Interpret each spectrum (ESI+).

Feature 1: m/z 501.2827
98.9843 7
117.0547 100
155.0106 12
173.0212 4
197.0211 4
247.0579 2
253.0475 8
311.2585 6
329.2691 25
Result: Tentatively the lipid LPG 16:0;O (C22H45O10P, [M+H]+). (p = 0.63). RT = 10.1 min

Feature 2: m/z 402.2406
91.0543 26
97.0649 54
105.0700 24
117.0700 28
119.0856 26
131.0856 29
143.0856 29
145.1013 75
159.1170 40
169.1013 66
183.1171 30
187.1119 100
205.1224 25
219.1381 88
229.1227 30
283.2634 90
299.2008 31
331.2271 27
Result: Tentative composition C21H37ClNO4+. (p = 0.66). RT = 10.2 min

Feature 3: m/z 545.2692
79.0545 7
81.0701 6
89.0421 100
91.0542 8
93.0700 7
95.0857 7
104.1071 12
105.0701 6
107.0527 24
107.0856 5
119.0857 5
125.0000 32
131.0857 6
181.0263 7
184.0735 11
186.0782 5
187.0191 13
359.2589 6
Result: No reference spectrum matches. No confident formula. Small ions: 131.0857 C10H11+, 105.0701 C8H9+, 104.1071 C5H14NO+, 95.0857 C7H11+, 93.0700 C7H9+, 91.0542 C7H7+, 81.0701 C6H9+, 79.0545 C6H7+. RT = 9.6 min

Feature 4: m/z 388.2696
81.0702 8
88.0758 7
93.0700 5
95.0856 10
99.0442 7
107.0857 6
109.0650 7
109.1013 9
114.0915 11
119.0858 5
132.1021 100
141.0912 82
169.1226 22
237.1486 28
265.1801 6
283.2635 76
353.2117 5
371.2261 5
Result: Tentative composition C20H38NO6+. (p = 0.72). RT = 9.9 min

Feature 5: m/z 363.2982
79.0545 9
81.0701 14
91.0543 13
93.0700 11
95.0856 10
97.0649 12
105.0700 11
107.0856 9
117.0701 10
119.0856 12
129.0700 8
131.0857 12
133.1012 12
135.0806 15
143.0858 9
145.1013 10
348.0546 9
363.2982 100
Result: C20H40N2NaO2+; most likely C20H40N2O2 as [M+Na]+. No structure assigned. Another ion of the same compound would help confirm this. (p = 0.86). RT = 10.5 min

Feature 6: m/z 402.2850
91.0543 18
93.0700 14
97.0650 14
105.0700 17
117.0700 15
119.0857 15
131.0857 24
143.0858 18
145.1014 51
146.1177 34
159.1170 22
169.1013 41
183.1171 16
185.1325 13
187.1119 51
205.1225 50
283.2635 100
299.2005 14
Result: Tentative composition C21H40NO6+. (p = 0.84). RT = 10.1 min

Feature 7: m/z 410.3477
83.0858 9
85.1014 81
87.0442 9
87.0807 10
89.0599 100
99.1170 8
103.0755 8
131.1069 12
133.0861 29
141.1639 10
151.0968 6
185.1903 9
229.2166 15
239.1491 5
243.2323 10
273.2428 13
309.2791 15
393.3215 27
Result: [M+NH4]+ of C21H44O6; a weak lead is 2-[2-[2-[2-(2-undecoxyethoxy)ethoxy]ethoxy]ethoxy]ethanol, CCCCCCCCCCCOCCOCCOCCOCCOCCO or something close to it. Class: Organooxygen compounds. (p = 0.51). RT = 10.4 min

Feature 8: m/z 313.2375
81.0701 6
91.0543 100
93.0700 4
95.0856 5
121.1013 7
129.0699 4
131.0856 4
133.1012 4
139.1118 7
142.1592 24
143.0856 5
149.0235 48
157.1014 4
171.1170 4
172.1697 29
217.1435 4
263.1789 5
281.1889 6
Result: Ion formula C18H33O4+; adduct and structure open. RT = 10.4 min

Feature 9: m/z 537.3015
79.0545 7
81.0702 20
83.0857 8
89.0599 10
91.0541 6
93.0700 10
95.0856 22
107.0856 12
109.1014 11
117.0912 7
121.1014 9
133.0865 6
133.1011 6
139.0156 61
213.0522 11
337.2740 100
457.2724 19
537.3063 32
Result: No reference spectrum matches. Formula candidates: C26H50O7PS+ 0.09. Small ions: 121.1014 C9H13+, 109.1014 C8H13+, 107.0856 C8H11+, 95.0856 C7H11+, 93.0700 C7H9+, 89.0599 C4H9O2+, 83.0857 C6H11+, 81.0702 C6H9+. RT = 9.8 min

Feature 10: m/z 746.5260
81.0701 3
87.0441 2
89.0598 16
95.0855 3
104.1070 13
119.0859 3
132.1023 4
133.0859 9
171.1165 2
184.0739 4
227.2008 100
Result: C36H76NO14+; most likely C36H72O14 as [M+NH4]+. No structure assigned. (p = 0.79). RT = 10.4 min.
Ranked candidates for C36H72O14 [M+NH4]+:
- CCCCCCCCCCCC(=O)OCCOCCOCCOCCOCCOCCOCCOCCOCCOCCOCCOCCO, p=0.48
- none of these, p=0.52

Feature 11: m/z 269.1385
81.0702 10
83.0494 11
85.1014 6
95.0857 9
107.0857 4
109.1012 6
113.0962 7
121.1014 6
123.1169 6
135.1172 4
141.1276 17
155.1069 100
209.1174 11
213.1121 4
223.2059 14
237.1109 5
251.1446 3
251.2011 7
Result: C14H21O5+; most likely C14H20O5 as [M+H]+. No structure assigned. (p = 0.87). RT = 10.0 min

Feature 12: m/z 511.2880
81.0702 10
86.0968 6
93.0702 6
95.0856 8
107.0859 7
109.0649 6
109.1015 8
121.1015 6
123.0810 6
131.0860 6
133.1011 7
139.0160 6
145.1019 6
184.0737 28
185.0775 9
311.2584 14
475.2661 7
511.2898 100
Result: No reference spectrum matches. No confident formula. Mass differences fit 2 H2O to 475.2661. Small ions: 133.1011 C10H13+, 121.1015 C9H13+, 109.1015 C8H13+, 109.0649 C7H9O+, 107.0859 C8H11+, 95.0856 C7H11+, 86.0968 C5H12N+, 81.0702 C6H9+. RT = 9.8 min

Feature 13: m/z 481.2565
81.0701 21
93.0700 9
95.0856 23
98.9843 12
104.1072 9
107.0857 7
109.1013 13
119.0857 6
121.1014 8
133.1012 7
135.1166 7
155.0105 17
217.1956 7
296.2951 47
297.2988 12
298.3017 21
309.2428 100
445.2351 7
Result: Main product ions: 309.2428 C19H33O3+, 155.0105 C3H8O5P+, 95.0856 C7H11+, 81.0701 C6H9+. Likely the lipid LPG 16:2 (C22H41O9P, [M+H]+). (p = 0.88). RT = 9.9 min

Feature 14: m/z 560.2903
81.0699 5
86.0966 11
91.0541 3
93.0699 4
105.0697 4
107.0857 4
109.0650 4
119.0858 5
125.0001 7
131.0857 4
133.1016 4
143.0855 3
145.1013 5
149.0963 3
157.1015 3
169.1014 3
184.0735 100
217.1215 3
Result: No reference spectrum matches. No confident formula. Small ions: 86.0966 C5H12N+. RT = 9.9 min

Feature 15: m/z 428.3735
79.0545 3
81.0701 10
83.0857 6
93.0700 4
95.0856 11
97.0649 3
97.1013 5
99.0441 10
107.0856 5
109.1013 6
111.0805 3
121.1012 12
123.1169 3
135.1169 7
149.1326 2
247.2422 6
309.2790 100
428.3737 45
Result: Main product ions: 309.2790 C20H37O2+, 135.1169 C10H15+, 121.1012 C9H13+, 99.0441 C5H7O2+, 95.0856 C7H11+, 81.0701 C6H9+. C25H50NO4+; most likely C25H50NO4 as [M]+. No structure assigned. (p = 0.86). RT = 10.1 min

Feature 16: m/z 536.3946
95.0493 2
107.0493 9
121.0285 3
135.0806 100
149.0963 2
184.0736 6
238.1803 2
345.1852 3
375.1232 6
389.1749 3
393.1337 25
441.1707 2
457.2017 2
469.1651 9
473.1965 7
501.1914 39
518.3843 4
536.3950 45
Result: Tentative composition C31H54NO6+. This scan alone may not settle the call. (p = 0.87). RT = 9.9 min

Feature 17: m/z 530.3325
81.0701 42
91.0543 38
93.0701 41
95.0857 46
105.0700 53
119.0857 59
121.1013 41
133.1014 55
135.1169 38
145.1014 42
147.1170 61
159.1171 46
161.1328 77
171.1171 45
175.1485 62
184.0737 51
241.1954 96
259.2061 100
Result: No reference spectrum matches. Formula candidates: C27H48NO9+ 0.85. Assuming C27H48NO9+: fragments: 259.2061 C18H27O+, 241.1954 C18H25+, 175.1485 C13H19+, 161.1328 C12H17+, 147.1170 C11H15+, 119.0857 C9H11+. RT = 9.7 min

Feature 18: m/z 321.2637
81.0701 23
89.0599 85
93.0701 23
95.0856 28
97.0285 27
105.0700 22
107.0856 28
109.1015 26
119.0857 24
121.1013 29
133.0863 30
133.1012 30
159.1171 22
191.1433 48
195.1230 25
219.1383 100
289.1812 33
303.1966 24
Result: C17H37O5+; most likely C17H36O5 as [M+H]+. No structure assigned. Class: Organooxygen compounds. This scan alone may not settle the call. (p = 0.91). RT = 9.9 min

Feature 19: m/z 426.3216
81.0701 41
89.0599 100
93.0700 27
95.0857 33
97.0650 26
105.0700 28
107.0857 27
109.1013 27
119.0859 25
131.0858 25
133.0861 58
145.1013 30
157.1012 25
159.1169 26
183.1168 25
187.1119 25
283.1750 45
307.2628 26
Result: Assigned ions: 145.1013 C11H13+, 95.0857 C7H11+, 81.0701 C6H9+. Tentative composition C24H44NO5+. (p = 0.85). RT = 9.8 min

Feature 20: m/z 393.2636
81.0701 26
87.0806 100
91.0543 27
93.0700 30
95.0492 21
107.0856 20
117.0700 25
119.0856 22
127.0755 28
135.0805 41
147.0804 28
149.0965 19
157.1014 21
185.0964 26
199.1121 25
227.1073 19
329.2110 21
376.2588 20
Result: Fragments: 135.0805 C9H11O+, 87.0806 C5H11O+. C23H37O5+; most likely C23H36O5 as [M+H]+. No structure assigned. (p = 0.87). RT = 10.4 min

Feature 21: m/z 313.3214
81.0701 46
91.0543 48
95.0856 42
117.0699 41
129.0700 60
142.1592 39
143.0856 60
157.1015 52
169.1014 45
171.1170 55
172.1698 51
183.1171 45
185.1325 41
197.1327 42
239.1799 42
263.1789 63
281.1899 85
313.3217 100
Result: C19H41N2O+; most likely C19H40N2O as [M+H]+. No structure assigned. RT = 10.5 min

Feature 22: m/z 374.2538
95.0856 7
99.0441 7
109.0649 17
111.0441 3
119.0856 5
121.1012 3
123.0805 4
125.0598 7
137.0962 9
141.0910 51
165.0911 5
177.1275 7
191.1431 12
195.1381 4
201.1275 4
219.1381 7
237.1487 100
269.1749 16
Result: C19H36NO6+; most likely C19H32O6 as [M+NH4]+. No structure assigned. Much of the strong signal is not assigned to this ion. RT = 10.1 min

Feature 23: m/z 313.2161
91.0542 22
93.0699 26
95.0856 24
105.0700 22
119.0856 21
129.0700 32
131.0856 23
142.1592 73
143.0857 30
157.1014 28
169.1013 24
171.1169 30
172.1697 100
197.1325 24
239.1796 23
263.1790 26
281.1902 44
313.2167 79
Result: Ion formula C21H29O2+; adduct and structure open. (p = 1.00). RT = 10.4 min

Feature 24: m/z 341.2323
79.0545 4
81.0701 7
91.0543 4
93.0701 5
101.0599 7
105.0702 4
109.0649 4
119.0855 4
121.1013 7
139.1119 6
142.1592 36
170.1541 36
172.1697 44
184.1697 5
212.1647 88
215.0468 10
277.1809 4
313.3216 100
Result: Tentative composition C19H33O5+. This scan alone may not settle the call. Much of the strong signal is not assigned to this ion. RT = 10.5 min

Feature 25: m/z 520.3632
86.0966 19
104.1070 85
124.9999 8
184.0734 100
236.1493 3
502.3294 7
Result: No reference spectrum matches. Formula candidates: C30H50NO6+ 0.80. Small ions: 104.1070 C5H14NO+, 86.0966 C5H12N+. Possible markers: 104.1070 (choline). RT = 9.8 min

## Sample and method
Source given for the study: Ocean Environmental Samples
Mass spectrometer: Q Exactive
Sample: method: Q Exactive
Data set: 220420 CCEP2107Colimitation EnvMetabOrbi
